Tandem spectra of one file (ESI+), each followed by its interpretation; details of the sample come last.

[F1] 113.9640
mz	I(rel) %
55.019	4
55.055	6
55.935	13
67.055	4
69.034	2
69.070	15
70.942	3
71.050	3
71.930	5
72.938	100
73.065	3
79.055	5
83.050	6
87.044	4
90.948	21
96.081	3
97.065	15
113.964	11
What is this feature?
Likely iron adduct ion: FeC2H4NO+. Confidence 0.95. Retention 1376 s.

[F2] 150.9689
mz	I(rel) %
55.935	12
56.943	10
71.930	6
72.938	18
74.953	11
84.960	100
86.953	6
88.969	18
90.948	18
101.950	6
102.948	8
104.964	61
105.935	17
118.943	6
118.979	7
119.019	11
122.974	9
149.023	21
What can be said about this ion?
Reads as inorganic or metal-containing ion. Confidence 0.80. Retention 1374 s.

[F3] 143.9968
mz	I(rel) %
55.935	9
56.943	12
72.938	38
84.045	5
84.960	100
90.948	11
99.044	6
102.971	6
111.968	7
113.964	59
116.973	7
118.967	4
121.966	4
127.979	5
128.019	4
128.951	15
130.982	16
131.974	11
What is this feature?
Reads as inorganic or metal-containing ion. Confidence 0.80. Retention 1379 s.

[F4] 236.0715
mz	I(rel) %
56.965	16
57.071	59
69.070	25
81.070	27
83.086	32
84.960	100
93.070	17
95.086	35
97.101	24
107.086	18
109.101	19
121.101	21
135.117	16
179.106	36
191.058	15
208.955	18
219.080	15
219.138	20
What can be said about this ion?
Small ions: 83.086 C6H11+, 81.070 C6H9+, 69.070 C5H9+. Retention 1379 s.

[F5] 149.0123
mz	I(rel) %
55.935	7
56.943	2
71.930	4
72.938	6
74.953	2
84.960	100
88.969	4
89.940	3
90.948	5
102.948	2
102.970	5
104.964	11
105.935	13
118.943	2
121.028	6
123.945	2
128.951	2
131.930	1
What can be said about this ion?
Reads as inorganic or metal-containing ion. Confidence 0.80. Retention 1381 s.

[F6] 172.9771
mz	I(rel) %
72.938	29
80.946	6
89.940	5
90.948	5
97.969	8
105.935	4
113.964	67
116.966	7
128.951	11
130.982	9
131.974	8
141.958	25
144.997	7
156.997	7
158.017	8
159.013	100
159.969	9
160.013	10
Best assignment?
Reads as inorganic or metal-containing ion. Confidence 0.80. Retention 1376 s.

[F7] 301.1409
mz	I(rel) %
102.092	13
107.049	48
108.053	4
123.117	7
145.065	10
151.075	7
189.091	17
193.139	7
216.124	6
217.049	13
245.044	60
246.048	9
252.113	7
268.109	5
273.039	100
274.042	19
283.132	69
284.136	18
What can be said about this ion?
Composition C16H22NaO4+; not identified further. This ion alone may not settle the call. Retention 1379 s.

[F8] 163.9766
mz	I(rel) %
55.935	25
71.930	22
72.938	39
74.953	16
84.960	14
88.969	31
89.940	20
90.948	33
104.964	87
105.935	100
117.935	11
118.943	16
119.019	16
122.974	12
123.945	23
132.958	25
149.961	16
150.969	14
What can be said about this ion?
Reads as inorganic or metal-containing ion. Confidence 0.80. Retention 1376 s.

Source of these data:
Organism or sample type: Nelumbo nucifera
Instrument: Q Exactive
Study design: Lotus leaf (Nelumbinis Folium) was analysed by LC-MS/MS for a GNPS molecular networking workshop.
Material: leaf
Method: Q Exactive
Project: Workshop molecular network
Accession: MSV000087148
